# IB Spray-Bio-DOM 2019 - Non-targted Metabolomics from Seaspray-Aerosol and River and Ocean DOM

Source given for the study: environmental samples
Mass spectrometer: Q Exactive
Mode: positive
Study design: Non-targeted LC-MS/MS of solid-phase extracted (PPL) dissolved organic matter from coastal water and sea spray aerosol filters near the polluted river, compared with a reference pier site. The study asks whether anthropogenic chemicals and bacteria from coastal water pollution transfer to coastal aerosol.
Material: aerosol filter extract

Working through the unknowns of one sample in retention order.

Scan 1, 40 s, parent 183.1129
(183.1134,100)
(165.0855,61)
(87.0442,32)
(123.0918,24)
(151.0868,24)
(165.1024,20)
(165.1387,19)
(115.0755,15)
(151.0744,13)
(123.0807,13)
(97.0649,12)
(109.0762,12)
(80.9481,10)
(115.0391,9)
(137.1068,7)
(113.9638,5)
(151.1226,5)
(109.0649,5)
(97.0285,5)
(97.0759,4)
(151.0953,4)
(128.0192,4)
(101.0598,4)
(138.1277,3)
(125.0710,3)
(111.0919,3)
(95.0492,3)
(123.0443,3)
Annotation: C9H15N2O2+; most likely C9H14N2O2 as [M+H]+. No structure assigned. Estimated probability 0.83.
Fragment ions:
  m/z 87.0442 C4H7O2+ (loss of C5H8N2)
  m/z 95.0492 C6H7O+ (loss of C3H8N2O)
  m/z 97.0285 C5H5O2+ (loss of C4H10N2)
  m/z 97.0649 C6H9O+ (loss of C3H6N2O)
  m/z 97.0759 C5H9N2+ (loss of C4H6O2)
  m/z 101.0598 C5H9O2+ (loss of C4H6N2)
  m/z 109.0649 C7H9O+ (loss of C2H6N2O)
  m/z 109.0762 C6H9N2+ (loss of C3H6O2)
  m/z 111.0919 C6H11N2+ (loss of C3H4O2)
  m/z 115.0755 C6H11O2+ (loss of C3H4N2)
  m/z 123.0443 C7H7O2+ (loss of C2H8N2)
  m/z 125.0710 C6H9N2O+ (loss of C3H6O)
  m/z 137.1068 C8H13N2+ (loss of CH2O2)
  m/z 151.0868 C8H11N2O+ (loss of CH4O)
  m/z 165.1024 C9H13N2O+ (loss of H2O)
  m/z 183.1134 C9H15N2O2+ precursor

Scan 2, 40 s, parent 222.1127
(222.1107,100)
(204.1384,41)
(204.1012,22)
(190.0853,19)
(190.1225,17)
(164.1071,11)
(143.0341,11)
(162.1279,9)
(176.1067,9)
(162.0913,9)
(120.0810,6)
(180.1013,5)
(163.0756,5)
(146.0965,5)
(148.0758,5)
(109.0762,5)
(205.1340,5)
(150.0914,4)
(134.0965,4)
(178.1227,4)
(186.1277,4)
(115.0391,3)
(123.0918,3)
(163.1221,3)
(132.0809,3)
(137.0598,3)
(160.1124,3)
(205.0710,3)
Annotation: Mass differences fit H2O to 204.1012, CH4O to 190.0853, CH2O2 to 176.1067, C2H4O2 to 162.0913. By mass alone: 164.1071 C10H14NO+, 162.1279 C11H16N+, 160.1124 C11H14N+, 150.0914 C9H12NO+, 146.0965 C10H12N+, 137.0598 C8H9O2+, 134.0965 C9H12N+, 132.0809 C9H10N+, 120.0810 C8H10N+, 115.0391 C5H7O3+.

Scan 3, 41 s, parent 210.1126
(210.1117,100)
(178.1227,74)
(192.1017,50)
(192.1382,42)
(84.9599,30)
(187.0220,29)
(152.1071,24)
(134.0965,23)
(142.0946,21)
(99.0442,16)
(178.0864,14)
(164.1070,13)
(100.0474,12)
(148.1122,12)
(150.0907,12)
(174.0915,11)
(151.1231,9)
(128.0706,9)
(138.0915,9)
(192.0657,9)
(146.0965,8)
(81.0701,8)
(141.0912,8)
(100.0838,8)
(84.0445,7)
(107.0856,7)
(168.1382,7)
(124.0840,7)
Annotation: The ion is C11H16NO3+.

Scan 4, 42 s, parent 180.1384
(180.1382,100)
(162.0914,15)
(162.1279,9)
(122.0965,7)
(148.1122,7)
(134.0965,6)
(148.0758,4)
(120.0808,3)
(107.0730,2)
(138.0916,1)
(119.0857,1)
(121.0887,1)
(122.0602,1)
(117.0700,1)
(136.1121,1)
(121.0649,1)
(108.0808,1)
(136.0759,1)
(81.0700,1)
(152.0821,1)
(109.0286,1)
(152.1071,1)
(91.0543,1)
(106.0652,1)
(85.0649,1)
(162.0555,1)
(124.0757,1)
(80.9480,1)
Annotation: The ion is C11H18NO+. Estimated probability 0.93.
Fragment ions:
  m/z 81.0700 C6H9+ (loss of C5H9NO)
  m/z 91.0543 C7H7+ (loss of C4H11NO)
  m/z 107.0730 C7H9N+•
  m/z 108.0808 C7H10N+ (loss of C4H8O)
  m/z 117.0700 C9H9+ (loss of C2H9NO)
  m/z 119.0857 C9H11+ (loss of C2H7NO)
  m/z 120.0808 C8H10N+ (loss of C3H8O)
  m/z 121.0649 C8H9O+ (loss of C3H9N)
  m/z 122.0602 C7H8NO+ (loss of C4H10)
  m/z 122.0965 C8H12N+ (loss of C3H6O)
  m/z 134.0965 C9H12N+ (loss of C2H6O)
  m/z 136.0759 C8H10NO+ (loss of C3H8)
  m/z 136.1121 C9H14N+ (loss of C2H4O)
  m/z 138.0916 C8H12NO+ (loss of C3H6)
  m/z 148.1122 C10H14N+ (loss of CH4O)
  m/z 152.1071 C9H14NO+ (loss of C2H4)
  m/z 162.1279 C11H16N+ (loss of H2O)
  m/z 180.1382 C11H18NO+ precursor

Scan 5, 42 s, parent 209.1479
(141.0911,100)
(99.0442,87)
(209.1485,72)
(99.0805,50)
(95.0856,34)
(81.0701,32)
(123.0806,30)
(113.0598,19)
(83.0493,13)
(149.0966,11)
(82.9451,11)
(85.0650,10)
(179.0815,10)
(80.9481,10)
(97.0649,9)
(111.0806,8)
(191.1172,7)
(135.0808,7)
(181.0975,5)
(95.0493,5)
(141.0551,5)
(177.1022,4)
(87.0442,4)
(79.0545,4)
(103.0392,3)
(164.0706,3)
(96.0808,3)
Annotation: Not annotated.

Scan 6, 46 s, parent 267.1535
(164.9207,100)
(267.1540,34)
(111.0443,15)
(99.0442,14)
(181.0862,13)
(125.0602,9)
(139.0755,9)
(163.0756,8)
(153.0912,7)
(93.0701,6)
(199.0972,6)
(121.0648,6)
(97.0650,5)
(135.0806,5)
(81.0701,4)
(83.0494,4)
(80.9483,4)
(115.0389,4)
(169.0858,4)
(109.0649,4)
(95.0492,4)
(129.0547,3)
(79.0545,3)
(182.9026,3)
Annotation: By mass alone: 121.0648 C8H9O+, 97.0650 C6H9O+, 93.0701 C7H9+.

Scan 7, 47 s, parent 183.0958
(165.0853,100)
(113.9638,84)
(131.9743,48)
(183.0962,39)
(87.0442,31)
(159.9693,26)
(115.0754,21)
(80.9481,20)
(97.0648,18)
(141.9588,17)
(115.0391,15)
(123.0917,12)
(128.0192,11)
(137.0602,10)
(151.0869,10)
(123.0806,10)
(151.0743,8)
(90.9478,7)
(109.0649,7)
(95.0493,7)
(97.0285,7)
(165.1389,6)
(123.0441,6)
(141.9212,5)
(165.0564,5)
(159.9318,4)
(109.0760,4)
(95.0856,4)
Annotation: Mass differences fit H2O to 165.0853.

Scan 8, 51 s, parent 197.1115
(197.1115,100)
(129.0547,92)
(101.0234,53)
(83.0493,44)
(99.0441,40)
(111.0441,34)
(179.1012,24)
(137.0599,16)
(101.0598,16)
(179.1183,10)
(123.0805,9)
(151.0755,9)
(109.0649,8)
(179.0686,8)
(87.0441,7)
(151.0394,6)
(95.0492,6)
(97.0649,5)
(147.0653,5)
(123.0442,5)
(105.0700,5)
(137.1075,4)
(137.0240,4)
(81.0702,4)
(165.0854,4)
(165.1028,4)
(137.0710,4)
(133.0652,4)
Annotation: Mass differences fit H2O to 179.1012.

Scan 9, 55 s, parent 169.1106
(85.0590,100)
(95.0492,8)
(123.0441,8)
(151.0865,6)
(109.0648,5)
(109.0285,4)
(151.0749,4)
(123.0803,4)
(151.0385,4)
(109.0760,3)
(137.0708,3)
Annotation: The ion at 85.0590 would be the monomer if this is a proton-bound dimer. By mass alone: 95.0492 C6H7O+.

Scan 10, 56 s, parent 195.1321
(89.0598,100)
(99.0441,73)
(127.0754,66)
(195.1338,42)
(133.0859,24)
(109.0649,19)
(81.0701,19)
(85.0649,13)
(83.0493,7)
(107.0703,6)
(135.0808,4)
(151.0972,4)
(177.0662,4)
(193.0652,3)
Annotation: By mass alone: 107.0703 C4H11O3+, 89.0598 C4H9O2+.

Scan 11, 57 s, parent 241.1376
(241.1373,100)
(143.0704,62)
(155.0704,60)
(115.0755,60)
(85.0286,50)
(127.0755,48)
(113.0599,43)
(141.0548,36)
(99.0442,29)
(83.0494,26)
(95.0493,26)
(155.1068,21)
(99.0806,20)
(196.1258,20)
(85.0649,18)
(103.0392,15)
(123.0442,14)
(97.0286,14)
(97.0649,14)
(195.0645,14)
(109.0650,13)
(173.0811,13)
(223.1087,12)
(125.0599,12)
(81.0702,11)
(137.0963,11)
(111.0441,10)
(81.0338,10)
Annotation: By mass alone: 137.0963 C9H13O+, 109.0650 C7H9O+, 99.0806 C6H11O+, 97.0649 C6H9O+, 95.0493 C6H7O+, 85.0649 C5H9O+, 83.0494 C5H7O+, 81.0702 C6H9+, 81.0338 C5H5O+.

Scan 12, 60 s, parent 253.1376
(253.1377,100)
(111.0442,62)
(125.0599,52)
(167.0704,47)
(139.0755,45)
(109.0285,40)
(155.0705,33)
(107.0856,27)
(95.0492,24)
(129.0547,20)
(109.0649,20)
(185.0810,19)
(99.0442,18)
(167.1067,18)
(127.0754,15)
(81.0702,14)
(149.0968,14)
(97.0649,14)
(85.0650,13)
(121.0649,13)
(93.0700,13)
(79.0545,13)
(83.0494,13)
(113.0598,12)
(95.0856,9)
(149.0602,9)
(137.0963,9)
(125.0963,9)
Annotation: By mass alone: 137.0963 C9H13O+, 125.0963 C8H13O+, 121.0649 C8H9O+, 109.0649 C7H9O+, 107.0856 C8H11+, 97.0649 C6H9O+, 95.0856 C7H11+, 95.0492 C6H7O+, 93.0700 C7H9+, 85.0650 C5H9O+, 83.0494 C5H7O+, 81.0702 C6H9+, 79.0545 C6H7+.

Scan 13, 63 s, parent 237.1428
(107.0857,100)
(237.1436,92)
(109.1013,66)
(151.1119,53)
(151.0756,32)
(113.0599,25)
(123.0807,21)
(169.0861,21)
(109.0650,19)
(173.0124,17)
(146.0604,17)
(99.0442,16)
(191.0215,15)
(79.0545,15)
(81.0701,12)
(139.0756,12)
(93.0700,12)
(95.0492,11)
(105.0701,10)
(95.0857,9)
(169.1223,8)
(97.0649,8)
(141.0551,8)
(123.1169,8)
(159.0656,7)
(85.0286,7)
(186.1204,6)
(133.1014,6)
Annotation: By mass alone: 169.1223 C10H17O2+, 123.1169 C9H15+, 109.1013 C8H13+, 107.0857 C8H11+, 105.0701 C8H9+, 95.0857 C7H11+, 93.0700 C7H9+, 81.0701 C6H9+, 79.0545 C6H7+.

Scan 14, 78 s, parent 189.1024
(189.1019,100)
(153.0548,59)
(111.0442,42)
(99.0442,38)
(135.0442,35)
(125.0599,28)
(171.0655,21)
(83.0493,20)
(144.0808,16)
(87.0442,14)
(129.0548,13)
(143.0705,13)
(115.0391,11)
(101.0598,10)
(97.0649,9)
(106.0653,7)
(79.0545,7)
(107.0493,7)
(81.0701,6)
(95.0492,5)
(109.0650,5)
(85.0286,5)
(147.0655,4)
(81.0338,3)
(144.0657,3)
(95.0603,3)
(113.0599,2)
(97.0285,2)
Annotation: Tentative composition C11H13N2O+. The call may need more than this one scan. Much of the strong signal is not assigned to this ion.

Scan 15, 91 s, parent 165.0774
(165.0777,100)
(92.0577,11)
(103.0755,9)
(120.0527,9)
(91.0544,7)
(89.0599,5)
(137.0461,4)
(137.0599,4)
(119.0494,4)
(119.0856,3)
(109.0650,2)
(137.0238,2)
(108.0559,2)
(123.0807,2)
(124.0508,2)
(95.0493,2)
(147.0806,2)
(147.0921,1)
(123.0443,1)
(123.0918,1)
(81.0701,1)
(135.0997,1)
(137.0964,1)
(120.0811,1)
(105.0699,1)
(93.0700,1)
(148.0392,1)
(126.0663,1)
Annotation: Mass differences fit C2H4 to 137.0461. By mass alone: 137.0599 C8H9O2+, 137.0461 C5H5N4O+, 124.0508 C5H6N3O+, 123.0443 C7H7O2+, 120.0811 C8H10N+, 119.0856 C9H11+, 109.0650 C7H9O+, 108.0559 C5H6N3+, 105.0699 C8H9+, 103.0755 C5H11O2+, 95.0493 C6H7O+, 93.0700 C7H9+, 91.0544 C7H7+, 89.0599 C4H9O2+.

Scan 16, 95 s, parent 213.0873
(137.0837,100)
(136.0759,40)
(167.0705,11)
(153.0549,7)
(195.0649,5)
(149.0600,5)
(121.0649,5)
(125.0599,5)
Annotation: Ranked ion formulas (unconfirmed): C9H13N2O4+ (89% of fragment height). The first would be C9H12N2O4 as [M+H]+. If C9H13N2O4+: assigned ions: 153.0549 C8H9O3+, 136.0759 C8H10NO+, 125.0599 C7H9O2+, 121.0649 C8H9O+.

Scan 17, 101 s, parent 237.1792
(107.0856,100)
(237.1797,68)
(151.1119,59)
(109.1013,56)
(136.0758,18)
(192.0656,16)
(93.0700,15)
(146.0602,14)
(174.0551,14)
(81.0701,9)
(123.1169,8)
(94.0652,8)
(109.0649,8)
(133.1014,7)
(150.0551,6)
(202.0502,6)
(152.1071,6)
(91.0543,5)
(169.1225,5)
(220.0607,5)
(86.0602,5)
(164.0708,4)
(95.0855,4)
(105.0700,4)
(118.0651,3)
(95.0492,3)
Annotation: Not annotated.

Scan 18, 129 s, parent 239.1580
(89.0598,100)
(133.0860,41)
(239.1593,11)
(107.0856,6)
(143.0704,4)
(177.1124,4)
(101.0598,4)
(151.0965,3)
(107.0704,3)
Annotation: By mass alone: 107.0856 C8H11+.

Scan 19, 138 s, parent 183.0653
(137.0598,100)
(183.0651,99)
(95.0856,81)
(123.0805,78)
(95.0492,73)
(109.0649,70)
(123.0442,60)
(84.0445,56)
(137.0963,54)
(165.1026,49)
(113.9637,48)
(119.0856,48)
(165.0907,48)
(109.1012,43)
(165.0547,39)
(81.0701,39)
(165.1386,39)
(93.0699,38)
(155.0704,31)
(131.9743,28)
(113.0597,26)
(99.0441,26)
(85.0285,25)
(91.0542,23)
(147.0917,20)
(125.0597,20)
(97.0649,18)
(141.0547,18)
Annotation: C9H11O4+; most likely C9H10O4 as [M+H]+. No structure assigned. Estimated probability 0.72.
Fragment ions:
  m/z 81.0701 C6H9+
  m/z 85.0285 C4H5O2+ (loss of C5H6O2)
  m/z 91.0542 C7H7+ (loss of C2H4O4)
  m/z 93.0699 C7H9+ (loss of C2H2O4)
  m/z 95.0492 C6H7O+ (loss of C3H4O3)
  m/z 95.0856 C7H11+ (loss of C2O4)
  m/z 97.0649 C6H9O+ (loss of C3H2O3)
  m/z 99.0441 C5H7O2+ (loss of C4H4O2)
  m/z 109.0649 C7H9O+ (loss of C2H2O3)
  m/z 113.0597 C6H9O2+ (loss of C3H2O2)
  m/z 123.0442 C7H7O2+ (loss of C2H4O2)
  m/z 125.0597 C7H9O2+ (loss of C2H2O2)
  m/z 137.0598 C8H9O2+ (loss of CH2O2)
  m/z 141.0547 C7H9O3+ (loss of C2H2O)
  m/z 155.0704 C8H11O3+ (loss of CO)
  m/z 165.0547 C9H9O3+ (loss of H2O)
  m/z 183.0651 C9H11O4+ precursor
